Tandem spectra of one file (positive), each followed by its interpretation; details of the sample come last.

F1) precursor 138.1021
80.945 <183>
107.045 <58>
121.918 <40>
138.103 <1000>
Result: The ion is C7H12N3+. A better scan would help confirm this. Observed at 840 s.

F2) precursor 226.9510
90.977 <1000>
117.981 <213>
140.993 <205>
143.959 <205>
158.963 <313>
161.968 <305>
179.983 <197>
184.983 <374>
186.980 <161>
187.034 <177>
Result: Reads as inorganic or metal-containing ion. Observed at 805 s.

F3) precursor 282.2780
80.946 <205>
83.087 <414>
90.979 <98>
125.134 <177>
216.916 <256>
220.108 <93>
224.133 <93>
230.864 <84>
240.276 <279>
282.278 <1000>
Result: Best ion formula, uncertain: C18H36NO+. A better scan would help confirm this. Observed at 840 s.

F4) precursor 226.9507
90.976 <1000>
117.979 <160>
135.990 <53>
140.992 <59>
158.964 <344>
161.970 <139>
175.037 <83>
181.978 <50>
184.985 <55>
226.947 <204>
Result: Reads as inorganic or metal-containing ion. Observed at 842 s.

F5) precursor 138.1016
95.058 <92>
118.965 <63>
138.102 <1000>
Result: Best ion formula, uncertain: C7H12N3+. A better scan would help confirm this. Observed at 827 s.

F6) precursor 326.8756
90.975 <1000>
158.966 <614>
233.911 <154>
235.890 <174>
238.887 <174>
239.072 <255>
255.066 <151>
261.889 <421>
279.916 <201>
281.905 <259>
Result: Reads as inorganic or metal-containing ion. A better scan would help confirm this. Observed at 810 s.

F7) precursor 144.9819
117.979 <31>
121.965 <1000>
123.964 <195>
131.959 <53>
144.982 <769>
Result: Reads as inorganic or metal-containing ion. Observed at 824 s.

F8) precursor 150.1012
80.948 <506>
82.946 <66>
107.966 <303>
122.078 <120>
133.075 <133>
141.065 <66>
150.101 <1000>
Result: Best ion formula, uncertain: C8H12N3+. Observed at 821 s.

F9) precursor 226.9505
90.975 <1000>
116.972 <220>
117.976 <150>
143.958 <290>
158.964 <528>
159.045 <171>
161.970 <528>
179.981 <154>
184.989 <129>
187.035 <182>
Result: Reads as inorganic or metal-containing ion. A better scan would help confirm this. Observed at 812 s.

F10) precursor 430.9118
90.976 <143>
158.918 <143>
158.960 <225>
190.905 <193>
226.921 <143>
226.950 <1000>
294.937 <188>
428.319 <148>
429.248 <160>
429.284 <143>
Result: Reads as inorganic or metal-containing ion. A better scan would help confirm this. Observed at 832 s.

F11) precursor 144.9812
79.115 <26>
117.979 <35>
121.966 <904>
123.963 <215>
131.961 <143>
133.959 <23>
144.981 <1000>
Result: Reads as inorganic or metal-containing ion. Observed at 823 s.

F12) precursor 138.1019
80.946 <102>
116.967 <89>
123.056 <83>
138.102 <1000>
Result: The ion is C7H12N3+. A better scan would help confirm this. Observed at 828 s.

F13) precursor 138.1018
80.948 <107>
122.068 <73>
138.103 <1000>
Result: The ion is C7H12N3+. A better scan would help confirm this. Observed at 821 s.

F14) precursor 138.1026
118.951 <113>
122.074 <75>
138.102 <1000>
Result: The ion is C7H12N3+. A better scan would help confirm this. Observed at 823 s.

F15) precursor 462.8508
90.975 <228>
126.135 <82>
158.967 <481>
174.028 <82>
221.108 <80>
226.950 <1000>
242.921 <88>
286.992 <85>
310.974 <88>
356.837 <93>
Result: Reads as inorganic or metal-containing ion. A better scan would help confirm this. Observed at 841 s.

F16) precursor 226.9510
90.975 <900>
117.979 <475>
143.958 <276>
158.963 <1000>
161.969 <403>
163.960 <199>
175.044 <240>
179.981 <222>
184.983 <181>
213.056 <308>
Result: Reads as inorganic or metal-containing ion. Observed at 810 s.

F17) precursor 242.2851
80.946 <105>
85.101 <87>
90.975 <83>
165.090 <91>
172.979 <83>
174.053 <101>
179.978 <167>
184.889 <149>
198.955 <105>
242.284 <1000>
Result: The ion is C16H36N+. A better scan would help confirm this. Observed at 811 s.

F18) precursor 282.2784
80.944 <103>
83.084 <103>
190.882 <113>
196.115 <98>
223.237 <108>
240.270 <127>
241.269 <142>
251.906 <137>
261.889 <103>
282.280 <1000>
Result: Best ion formula, uncertain: C18H36NO+. A better scan would help confirm this. Observed at 817 s.

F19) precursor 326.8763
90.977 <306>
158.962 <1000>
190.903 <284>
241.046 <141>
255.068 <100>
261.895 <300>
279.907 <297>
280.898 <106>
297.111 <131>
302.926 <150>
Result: Reads as inorganic or metal-containing ion. A better scan would help confirm this. Observed at 809 s.

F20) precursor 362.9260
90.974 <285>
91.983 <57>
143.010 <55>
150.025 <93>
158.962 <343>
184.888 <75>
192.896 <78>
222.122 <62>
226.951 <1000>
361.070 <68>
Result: Reads as inorganic or metal-containing ion. Observed at 837 s.

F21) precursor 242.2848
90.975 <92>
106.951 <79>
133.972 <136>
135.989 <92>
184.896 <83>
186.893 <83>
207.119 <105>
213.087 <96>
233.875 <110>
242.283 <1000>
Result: The ion is C16H36N+. A better scan would help confirm this. Observed at 814 s.

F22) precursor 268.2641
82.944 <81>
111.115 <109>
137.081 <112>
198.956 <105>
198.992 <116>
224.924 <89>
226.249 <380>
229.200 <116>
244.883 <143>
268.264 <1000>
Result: Best ion formula, uncertain: C17H34NO+. A better scan would help confirm this. Some main peaks are unassigned, so the spectrum may be mixed. Observed at 838 s.

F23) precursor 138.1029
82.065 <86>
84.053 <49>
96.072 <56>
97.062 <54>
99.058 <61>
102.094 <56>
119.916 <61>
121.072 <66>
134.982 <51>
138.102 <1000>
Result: Best ion formula, uncertain: C7H12N3+. Observed at 830 s.

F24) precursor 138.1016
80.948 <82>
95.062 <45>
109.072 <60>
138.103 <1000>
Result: The ion is C7H12N3+. A better scan would help confirm this. Observed at 835 s.

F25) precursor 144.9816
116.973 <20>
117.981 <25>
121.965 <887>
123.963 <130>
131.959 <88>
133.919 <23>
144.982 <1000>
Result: Reads as inorganic or metal-containing ion. Observed at 825 s.

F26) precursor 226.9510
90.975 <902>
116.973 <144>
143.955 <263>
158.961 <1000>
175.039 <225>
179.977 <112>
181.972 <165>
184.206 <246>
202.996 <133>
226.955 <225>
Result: Reads as inorganic or metal-containing ion. A better scan would help confirm this. Observed at 837 s.

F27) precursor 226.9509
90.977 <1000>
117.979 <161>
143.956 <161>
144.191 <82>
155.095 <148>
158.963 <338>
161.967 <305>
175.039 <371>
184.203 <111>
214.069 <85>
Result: Reads as inorganic or metal-containing ion. A better scan would help confirm this. Observed at 811 s.

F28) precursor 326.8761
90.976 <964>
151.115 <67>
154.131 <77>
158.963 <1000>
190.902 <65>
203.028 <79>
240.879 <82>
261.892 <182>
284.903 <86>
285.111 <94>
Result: Reads as inorganic or metal-containing ion. Observed at 840 s.

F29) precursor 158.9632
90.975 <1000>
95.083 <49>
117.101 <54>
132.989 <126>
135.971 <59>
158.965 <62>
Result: Likely salt cluster ion: C2H2O4Na3+. A better scan would help confirm this. Observed at 819 s.

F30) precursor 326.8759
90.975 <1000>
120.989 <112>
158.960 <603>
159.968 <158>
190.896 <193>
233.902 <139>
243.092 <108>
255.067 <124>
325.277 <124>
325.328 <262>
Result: Reads as inorganic or metal-containing ion. A better scan would help confirm this. Observed at 839 s.

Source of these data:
Source: Citrus sinensis
Mass spectrometer: maXis 4G
Preparation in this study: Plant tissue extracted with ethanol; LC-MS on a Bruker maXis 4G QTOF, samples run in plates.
Run details: strain: Ruby Red; genotype: rootstock: 897 (Cleo x Flying Dragon Trifoliate); material: Roots; hlb disease rating: 3; health: Non-Survivor
Dataset: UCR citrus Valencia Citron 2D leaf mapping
